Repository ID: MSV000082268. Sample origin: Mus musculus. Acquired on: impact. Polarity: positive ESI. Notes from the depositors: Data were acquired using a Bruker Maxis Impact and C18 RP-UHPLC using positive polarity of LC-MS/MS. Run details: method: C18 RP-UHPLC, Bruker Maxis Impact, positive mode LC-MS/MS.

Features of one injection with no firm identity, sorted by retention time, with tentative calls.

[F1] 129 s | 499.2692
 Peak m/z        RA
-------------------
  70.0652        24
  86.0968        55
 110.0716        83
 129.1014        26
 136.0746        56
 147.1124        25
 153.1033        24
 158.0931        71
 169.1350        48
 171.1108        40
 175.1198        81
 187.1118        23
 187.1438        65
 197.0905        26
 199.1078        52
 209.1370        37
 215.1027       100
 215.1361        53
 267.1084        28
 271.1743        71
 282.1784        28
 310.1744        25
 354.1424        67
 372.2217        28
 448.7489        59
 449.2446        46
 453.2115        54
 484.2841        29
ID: Small ions: 147.1124 C6H15N2O2+, 86.0968 C5H12N+, 70.0652 C4H8N+.

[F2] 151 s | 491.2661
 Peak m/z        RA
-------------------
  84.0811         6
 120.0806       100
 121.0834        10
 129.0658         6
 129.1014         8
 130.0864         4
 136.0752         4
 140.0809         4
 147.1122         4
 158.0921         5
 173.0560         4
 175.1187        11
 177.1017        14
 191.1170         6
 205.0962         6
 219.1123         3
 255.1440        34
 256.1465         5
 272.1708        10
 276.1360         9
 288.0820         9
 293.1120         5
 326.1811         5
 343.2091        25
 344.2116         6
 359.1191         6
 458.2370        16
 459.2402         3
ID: Small ions: 158.0921 C6H12N3O2+, 129.0658 C5H9N2O2+, 84.0811 C5H10N+.

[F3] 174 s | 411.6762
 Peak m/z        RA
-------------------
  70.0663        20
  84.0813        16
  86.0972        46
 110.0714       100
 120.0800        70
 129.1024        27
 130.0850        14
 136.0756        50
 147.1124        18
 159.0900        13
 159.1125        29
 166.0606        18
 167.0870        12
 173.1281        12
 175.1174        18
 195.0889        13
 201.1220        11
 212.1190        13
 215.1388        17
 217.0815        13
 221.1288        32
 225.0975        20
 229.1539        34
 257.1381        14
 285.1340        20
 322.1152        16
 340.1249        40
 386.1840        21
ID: Small ions: 173.1281 C8H17N2O2+, 159.1125 C7H15N2O2+, 147.1124 C6H15N2O2+, 136.0756 C8H10NO+, 110.0714 C5H8N3+.
